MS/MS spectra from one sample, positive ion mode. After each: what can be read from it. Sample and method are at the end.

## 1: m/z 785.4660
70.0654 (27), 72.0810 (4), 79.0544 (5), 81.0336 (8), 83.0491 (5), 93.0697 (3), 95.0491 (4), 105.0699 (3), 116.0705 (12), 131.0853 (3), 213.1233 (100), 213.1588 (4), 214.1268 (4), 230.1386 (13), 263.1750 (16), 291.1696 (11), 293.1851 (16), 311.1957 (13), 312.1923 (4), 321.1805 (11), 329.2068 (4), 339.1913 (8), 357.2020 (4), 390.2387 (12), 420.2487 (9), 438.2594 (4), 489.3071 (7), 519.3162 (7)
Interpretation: Small ions: 116.0705 C5H10NO2+, 83.0491 C5H7O+, 81.0336 C5H5O+, 79.0544 C6H7+, 70.0654 C4H8N+. Often a marker: 70.0654 (proline immonium); isomers are possible. No formula scored well. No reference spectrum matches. Retention time: 184 s.

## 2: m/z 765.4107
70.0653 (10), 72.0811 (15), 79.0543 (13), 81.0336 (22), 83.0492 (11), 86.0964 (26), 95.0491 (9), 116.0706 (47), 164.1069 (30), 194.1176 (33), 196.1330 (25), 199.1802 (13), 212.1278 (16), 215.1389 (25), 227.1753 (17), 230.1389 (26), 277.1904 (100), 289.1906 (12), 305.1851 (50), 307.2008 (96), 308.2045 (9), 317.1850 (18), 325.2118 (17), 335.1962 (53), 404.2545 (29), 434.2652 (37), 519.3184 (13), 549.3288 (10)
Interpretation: Small ions: 164.1069 C10H14NO+, 116.0706 C5H10NO2+, 95.0491 C6H7O+, 86.0964 C5H12N+, 83.0492 C5H7O+, 81.0336 C5H5O+, 79.0543 C6H7+, 72.0811 C4H10N+, 70.0653 C4H8N+. Often a marker: 86.0964 (leucine or isoleucine immonium); isomers are possible. No formula scored well. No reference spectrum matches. Retention time: 180 s.

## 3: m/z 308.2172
70.0653 (31, C4H8N+), 72.0810 (45, C4H10N+), 84.0808 (66, C5H10N+), 86.0964 (36, C5H12N+), 89.0597 (15, C4H9O2+), 98.0963 (17, C6H12N+), 112.1120 (59, C7H14N+), 116.0705 (12, C5H10NO2+), 120.0807 (12, C8H10N+), 124.0757 (28, C7H10NO+), 128.0705 (15, C6H10NO2+), 129.1022 (10, C6H13N2O+), 129.1385 (54, C7H17N2+), 138.0912 (10, C8H12NO+), 146.1652 (13, C7H20N3+), 164.0705 (33, C9H10NO2+), 165.0740 (9), 166.0861 (11, C9H12NO2+), 182.0812 (10), 185.1284 (23), 198.1123 (10, C10H16NO3+), 216.1231 (38, C10H18NO4+), 225.1230 (11), 234.1333 (24, C10H20NO5+), 239.1600 (15, C9H23N2O5+), 272.1964 (21, C13H26N3O3+), 290.2067 (15, C13H28N3O4+), 308.2172 (100, C13H30N3O5+ precursor)
Interpretation: Tentative composition C13H30N3O5+. Retention time: 185 s.

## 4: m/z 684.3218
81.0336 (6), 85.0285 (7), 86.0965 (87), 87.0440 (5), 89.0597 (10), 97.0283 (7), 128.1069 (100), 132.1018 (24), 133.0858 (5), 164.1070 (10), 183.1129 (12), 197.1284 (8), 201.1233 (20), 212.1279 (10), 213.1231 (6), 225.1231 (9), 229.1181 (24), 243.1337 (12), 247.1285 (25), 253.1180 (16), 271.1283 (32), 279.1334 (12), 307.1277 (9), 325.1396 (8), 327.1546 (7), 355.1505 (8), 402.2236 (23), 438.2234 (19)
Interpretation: Small ions: 164.1070 C10H14NO+, 132.1018 C6H14NO2+, 128.1069 C7H14NO+, 97.0283 C5H5O2+, 89.0597 C4H9O2+, 87.0440 C4H7O2+, 86.0965 C5H12N+, 85.0285 C4H5O2+, 81.0336 C5H5O+. Often a marker: 86.0965 (leucine or isoleucine immonium); isomers are possible. No formula scored well. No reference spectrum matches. Retention time: 179 s.

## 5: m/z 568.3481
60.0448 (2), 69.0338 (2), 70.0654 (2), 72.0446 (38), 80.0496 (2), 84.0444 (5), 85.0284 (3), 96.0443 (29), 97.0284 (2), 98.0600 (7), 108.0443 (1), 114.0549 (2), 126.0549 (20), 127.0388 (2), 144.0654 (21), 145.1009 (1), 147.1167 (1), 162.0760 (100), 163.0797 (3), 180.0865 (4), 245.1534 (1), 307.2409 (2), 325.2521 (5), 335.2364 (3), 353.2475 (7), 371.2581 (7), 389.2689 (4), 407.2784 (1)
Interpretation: Tentative formulas, best first: C30H50NO9+, score 0.81. Under C30H50NO9+: peaks explained: 371.2581 C24H35O3+, 325.2521 C23H33O+, 162.0760 C6H12NO4+, 144.0654 C6H10NO3+, 126.0549 C6H8NO2+, 98.0600 C5H8NO+, 96.0443 C5H6NO+, 84.0444 C4H6NO+, 72.0446 C3H6NO+. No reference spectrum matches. Retention time: 212 s.

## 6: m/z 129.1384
55.0547 (10, C4H7+), 57.0339 (34), 58.0655 (11, C3H8N+), 70.0654 (4, C4H8N+), 72.0810 (40, C4H10N+), 78.9971 (8), 82.0652 (17), 83.0492 (24), 84.0445 (6), 84.0808 (73, C5H10N+), 86.0065 (6), 86.0257 (5), 88.9525 (26), 95.0309 (5), 95.0490 (5), 97.0076 (60), 100.0756 (6), 101.0597 (24), 102.0913 (4), 106.9631 (6), 110.0600 (7), 111.0440 (7), 112.0758 (4), 112.1120 (100, C7H14N+), 113.0596 (4), 113.1152 (4), 120.0235 (14), 129.1385 (46, C7H17N2+ precursor)
Interpretation: C7H17N2+; most likely C7H16N2 as [M+H]+. No structure assigned. Retention time: 268 s.
Ranked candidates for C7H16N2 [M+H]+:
1,5-diazonane, C1CCNCCCNC1, p=0.10
none of these, p=0.90

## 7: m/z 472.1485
67.0545 (17, C5H7+), 70.0653 (19, C4H8N+), 79.0544 (14, C6H7+), 81.0699 (36, C6H9+), 84.0808 (13, C5H10N+), 86.0964 (28), 89.0597 (44), 93.0698 (17, C7H9+), 95.0854 (24, C7H11+), 105.0698 (13, C8H9+), 107.0854 (22, C8H11+), 109.1012 (25, C8H13+), 119.0856 (16, C9H11+), 121.1014 (16, C9H13+), 133.0858 (22), 144.0807 (31, C10H10N+), 147.1166 (14), 149.0959 (13, C10H13O+), 165.0910 (77, C10H13O2+), 199.1326 (16), 205.1222 (16), 217.1222 (13), 263.0810 (100, C16H11N2O2+), 281.0915 (39, C16H13N2O3+), 286.1798 (34), 309.0864 (68, C17H13N2O4+), 430.2637 (19), 472.1508 (27, C26H22N3O6+ precursor)
Interpretation: C26H22N3O6+; most likely C26H21N3O6 as [M+H]+. No structure assigned. A better scan would help confirm this. Retention time: 274 s.
Ranked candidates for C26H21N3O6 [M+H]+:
O=C(NC(Cc1ccc(O)cc1)C(=O)O)c1cc2c([nH]c3ccccc32)c(-c2ccc(CO)o2)n1 (in silico), p=0.16
none of these, p=0.84

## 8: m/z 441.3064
70.0654 (30, C4H8N+), 72.0810 (26, C4H10N+), 85.0285 (7, C4H5O2+), 86.0965 (89, C5H12N+), 89.0596 (9), 116.0705 (50, C5H10NO2+), 120.0807 (88, C8H10N+), 128.1069 (46, C7H14NO+), 132.1017 (6, C6H14NO2+), 134.0965 (12, C9H12N+), 144.0808 (11, C10H10N+), 162.0913 (100, C10H12NO+), 163.0948 (6), 166.0863 (11, C9H12NO2+), 169.1335 (10, C9H17N2O+), 186.1124 (28, C9H16NO3+), 197.1284 (10, C10H17N2O2+), 199.1803 (51, C11H23N2O+), 200.1279 (32, C10H18NO3+), 215.1390 (26, C10H19N2O3+), 227.1754 (59, C12H23N2O2+), 245.0690 (6), 275.1751 (6), 279.1699 (21, C15H23N2O3+), 299.1960 (11, C15H27N2O4+), 321.1804 (48), 326.2443 (8, C17H32N3O3+), 357.1810 (11)
Interpretation: C22H41N4O5+; most likely C22H40N4O5 as [M+H]+. No structure assigned. Retention time: 190 s.

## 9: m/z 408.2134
70.0654 (12, C4H8N+), 72.0810 (5, C4H10N+), 84.0444 (7, C4H6NO+), 84.0808 (7, C5H10N+), 85.0284 (5, C4H5O2+), 86.0965 (100, C5H12N+), 87.0997 (8), 102.0548 (6, C4H8NO2+), 116.0705 (8, C5H10NO2+), 120.0807 (40, C8H10N+), 128.1069 (57, C7H14NO+), 129.1103 (5), 132.1018 (5, C6H14NO2+), 136.0756 (21, C8H10NO+), 164.1070 (12, C10H14NO+), 166.0862 (34, C9H12NO2+), 197.1281 (19, C10H17N2O2+), 210.1123 (7, C11H16NO3+), 212.1280 (6, C11H18NO3+), 215.1391 (29, C10H19N2O3+), 230.1387 (8, C11H20NO4+), 243.1337 (5, C11H19N2O4+), 245.1855 (8, C12H25N2O3+), 249.1593 (11, C14H21N2O2+), 287.1955 (15, C14H27N2O4+), 323.1961 (29, C17H27N2O4+), 324.1992 (13), 371.2174 (7)
Interpretation: C20H30N3O6+; most likely C20H29N3O6 as [M+H]+. No structure assigned. A better scan would help confirm this. Retention time: 185 s.
Ranked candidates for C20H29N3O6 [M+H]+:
Glu-Leu-Phe, CC(C)CC(NC(=O)C(N)CCC(=O)O)C(=O)NC(Cc1ccccc1)C(=O)O, p=0.26
Glu-Ile-Phe, CCC(C)C(NC(=O)C(N)CCC(=O)O)C(=O)NC(Cc1ccccc1)C(=O)O, p=0.20
none of these, p=0.54

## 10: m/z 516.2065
70.0654 (21, C4H8N+), 72.0810 (9, C4H10N+), 76.0218 (9, C2H6NS+), 81.0699 (10, C6H9+), 84.0808 (12, C5H10N+), 86.0965 (32, C5H12N+), 87.0441 (24, C4H7O2+), 89.0597 (44), 107.0853 (8, C8H11+), 111.0806 (7, C7H11O+), 114.0549 (7, C5H8NO2+), 116.0708 (8, C5H10NO2+), 120.0808 (11, C8H10N+), 121.1012 (7, C9H13+), 122.0269 (100, C3H8NO2S+), 133.0857 (20), 133.1007 (12), 145.1012 (18, C11H13+), 147.1169 (13, C11H15+), 157.1011 (11, C12H13+), 159.1169 (19, C12H15+), 253.1952 (7, C19H25+), 279.2095 (24), 297.2207 (28, C21H29O+), 395.1884 (29, C21H31O5S+), 447.3466 (7), 458.2278 (9), 499.1818 (13, C24H35O7S2+)
Interpretation: Tentative composition C24H38NO7S2+. Retention time: 205 s.
Ranked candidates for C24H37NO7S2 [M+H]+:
CC(=O)C1C(SCC(N)C(=O)O)CC2C3CC=C4CC(OS(=O)(=O)O)CCC4(C)C3CCC21C (in silico), p=0.15
none of these, p=0.85

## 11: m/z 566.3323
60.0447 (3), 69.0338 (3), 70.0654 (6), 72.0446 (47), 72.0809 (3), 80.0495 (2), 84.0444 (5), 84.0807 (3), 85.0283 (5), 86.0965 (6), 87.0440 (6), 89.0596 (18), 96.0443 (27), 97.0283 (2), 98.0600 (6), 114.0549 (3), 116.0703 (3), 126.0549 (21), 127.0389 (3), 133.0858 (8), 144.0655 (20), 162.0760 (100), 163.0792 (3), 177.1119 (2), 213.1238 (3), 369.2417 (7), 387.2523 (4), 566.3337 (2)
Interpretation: Tentative formulas, best first: C30H48NO9+, score 0.85. Under C30H48NO9+: fragment formulas: 387.2523 C24H35O4+, 369.2417 C24H33O3+, 162.0760 C6H12NO4+, 89.0596 C4H9O2+, 87.0440 C4H7O2+, 85.0283 C4H5O2+. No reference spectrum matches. Retention time: 207 s.

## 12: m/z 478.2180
61.0289 (3), 70.0653 (11, C4H8N+), 72.0809 (4), 84.0809 (5, C5H10N+), 85.0284 (8, C4H5O2+), 86.0964 (23, C5H12N+), 88.0393 (8, C3H6NO2+), 89.0596 (14, C4H9O2+), 91.0389 (3), 97.0283 (3), 98.0964 (12, C6H12N+), 103.0390 (7, C4H7O3+), 113.0596 (6, C6H9O2+), 116.0706 (9, C5H10NO2+), 120.0806 (7, C8H10N+), 128.1069 (9, C7H14NO+), 133.0859 (7), 144.0809 (3), 144.1018 (100, C7H14NO2+), 145.1054 (3), 188.0710 (5, C11H10NO2+), 199.1440 (3), 217.0977 (5, C12H13N2O2+), 227.1385 (3), 228.1229 (14, C11H18NO4+), 246.1333 (78, C11H20NO5+), 247.1362 (4), 330.1798 (3)
Interpretation: Tentative composition C23H32N3O8+. Retention time: 186 s.

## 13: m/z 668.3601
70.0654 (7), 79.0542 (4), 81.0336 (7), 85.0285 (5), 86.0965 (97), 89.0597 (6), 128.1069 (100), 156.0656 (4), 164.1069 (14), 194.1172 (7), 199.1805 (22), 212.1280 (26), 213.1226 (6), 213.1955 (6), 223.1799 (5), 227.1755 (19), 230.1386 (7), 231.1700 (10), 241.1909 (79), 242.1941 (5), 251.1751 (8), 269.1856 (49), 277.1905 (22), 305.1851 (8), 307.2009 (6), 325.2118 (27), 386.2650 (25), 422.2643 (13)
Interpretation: Small ions: 164.1069 C10H14NO+, 128.1069 C7H14NO+, 89.0597 C4H9O2+, 86.0965 C5H12N+, 85.0285 C4H5O2+, 81.0336 C5H5O+, 70.0654 C4H8N+. Often a marker: 86.0965 (leucine or isoleucine immonium); isomers are possible. No formula scored well. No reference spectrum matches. Retention time: 193 s.

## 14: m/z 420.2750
81.0699 (46, C6H9+), 93.0698 (50, C7H9+), 95.0854 (89, C7H11+), 105.0699 (45, C8H9+), 107.0853 (50, C8H11+), 119.0855 (46, C9H11+), 121.1011 (45, C9H13+), 133.1011 (39), 145.1011 (100, C11H13+), 147.1168 (51, C11H15+), 159.1166 (49, C12H15+), 163.1117 (57, C11H15O+), 169.1012 (41, C13H13+), 183.1167 (40, C14H15+), 197.1326 (61, C15H17+), 251.1792 (74), 320.2362 (51, C23H30N+), 321.2198 (41), 339.2309 (38, C23H31O2+), 347.2736 (37), 348.2329 (55, C24H30NO+), 349.2143 (40), 365.2840 (71), 366.2429 (82, C24H32NO2+), 367.2250 (77), 384.2536 (67, C24H34NO3+), 385.2365 (70, C24H33O4+), 420.2760 (51, C24H38NO5+ precursor)
Interpretation: Tentative composition C24H38NO5+. Retention time: 268 s.

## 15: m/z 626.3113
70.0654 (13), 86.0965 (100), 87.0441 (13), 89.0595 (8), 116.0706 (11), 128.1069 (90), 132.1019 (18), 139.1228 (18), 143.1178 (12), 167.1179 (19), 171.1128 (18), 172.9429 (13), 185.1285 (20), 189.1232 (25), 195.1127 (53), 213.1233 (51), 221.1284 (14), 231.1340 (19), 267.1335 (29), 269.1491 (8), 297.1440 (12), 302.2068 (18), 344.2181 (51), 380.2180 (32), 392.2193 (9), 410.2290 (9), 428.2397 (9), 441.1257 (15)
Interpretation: Mass differences fit C12H20O10 to 302.2068. Small ions: 171.1128 C8H15N2O2+, 167.1179 C9H15N2O+, 143.1178 C7H15N2O+, 139.1228 C8H15N2+, 132.1019 C6H14NO2+, 128.1069 C7H14NO+, 116.0706 C5H10NO2+, 89.0595 C4H9O2+, 87.0441 C4H7O2+, 86.0965 C5H12N+, 70.0654 C4H8N+. Often a marker: 86.0965 (leucine or isoleucine immonium); isomers are possible. Tentative formulas, best first: C30H48N3O9S+, score 0.11. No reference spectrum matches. Retention time: 178 s.

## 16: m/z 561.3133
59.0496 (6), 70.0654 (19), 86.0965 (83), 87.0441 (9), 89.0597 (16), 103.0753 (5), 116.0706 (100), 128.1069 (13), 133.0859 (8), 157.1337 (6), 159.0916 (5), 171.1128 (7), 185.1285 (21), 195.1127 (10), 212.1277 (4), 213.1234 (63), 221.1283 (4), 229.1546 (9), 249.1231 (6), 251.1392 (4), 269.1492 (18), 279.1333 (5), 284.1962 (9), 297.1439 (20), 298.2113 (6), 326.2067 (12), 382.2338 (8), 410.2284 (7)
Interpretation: Small ions: 171.1128 C8H15N2O2+, 157.1337 C8H17N2O+, 128.1069 C7H14NO+, 116.0706 C5H10NO2+, 103.0753 C5H11O2+, 89.0597 C4H9O2+, 87.0441 C4H7O2+, 86.0965 C5H12N+, 70.0654 C4H8N+, 59.0496 C3H7O+. Often a marker: 89.0597 (polyethylene glycol unit), 86.0965 (leucine or isoleucine immonium), 70.0654 (proline immonium); isomers are possible. Tentative formulas, best first: C25H45N4O10+, score 0.22. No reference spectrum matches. Retention time: 192 s.

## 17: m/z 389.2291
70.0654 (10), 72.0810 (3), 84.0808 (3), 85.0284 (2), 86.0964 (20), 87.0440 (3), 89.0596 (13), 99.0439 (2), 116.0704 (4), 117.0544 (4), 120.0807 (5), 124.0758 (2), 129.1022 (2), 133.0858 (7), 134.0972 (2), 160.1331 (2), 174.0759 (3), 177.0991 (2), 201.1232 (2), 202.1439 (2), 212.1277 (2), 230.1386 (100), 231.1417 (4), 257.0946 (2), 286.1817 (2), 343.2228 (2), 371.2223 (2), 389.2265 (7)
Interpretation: Tentative formulas, best first: C18H33N2O7+, score 0.72. Top candidate: [M+H]+ of C18H32N2O7. Under C18H33N2O7+: assigned ions: 230.1386 C11H20NO4+, 120.0807 C8H10N+, 116.0704 C5H10NO2+, 89.0596 C4H9O2+, 86.0964 C5H12N+, 70.0654 C4H8N+. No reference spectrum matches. Retention time: 202 s.

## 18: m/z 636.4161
59.0496 (2), 70.0654 (9), 73.0650 (2), 86.0965 (1), 87.0441 (19, C4H7O2+), 89.0597 (100, C4H9O2+), 90.0630 (1), 103.0389 (38, C4H7O3+), 103.0752 (2), 107.0701 (2), 116.0706 (4), 117.0908 (1), 131.0703 (6, C6H11O3+), 133.0859 (64), 134.0890 (2), 147.0652 (5, C6H11O4+), 161.0444 (4), 175.0964 (3), 177.1122 (15, C8H17O4+), 191.0915 (3), 205.0705 (2), 213.1233 (24), 214.1266 (5), 221.1389 (2), 230.1387 (4), 235.1179 (2), 341.1860 (2), 447.3478 (1)
Interpretation: C28H62NO14+; most likely C28H58O14 as [M+NH4]+. No structure assigned. Likely class: Organooxygen compounds. Retention time: 182 s.
Ranked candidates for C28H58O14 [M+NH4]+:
CCOCCOCCOCCOCCOCCOCCOCCOCCOCCOCCOCCOCCOCCO, p=0.19
OCCOCCOCCOCCOCCOCCOCCCCOCCOCCOCCOCCOCCOCCO (in silico), p=0.13
none of these, p=0.68

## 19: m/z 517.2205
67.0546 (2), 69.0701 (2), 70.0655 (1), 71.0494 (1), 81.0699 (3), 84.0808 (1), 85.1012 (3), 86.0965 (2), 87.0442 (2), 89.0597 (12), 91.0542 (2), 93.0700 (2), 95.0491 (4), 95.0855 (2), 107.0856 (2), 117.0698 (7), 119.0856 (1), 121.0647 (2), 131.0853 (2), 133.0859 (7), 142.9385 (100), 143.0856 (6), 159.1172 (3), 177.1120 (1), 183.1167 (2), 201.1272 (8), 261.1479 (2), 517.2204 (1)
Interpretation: Small ions: 143.0856 C11H11+, 117.0698 C9H9+, 89.0597 C4H9O2+. No formula scored well. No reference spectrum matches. Retention time: 280 s.

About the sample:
Organism or sample type: Homo sapiens
Mass spectrometer: Q Exactive
Study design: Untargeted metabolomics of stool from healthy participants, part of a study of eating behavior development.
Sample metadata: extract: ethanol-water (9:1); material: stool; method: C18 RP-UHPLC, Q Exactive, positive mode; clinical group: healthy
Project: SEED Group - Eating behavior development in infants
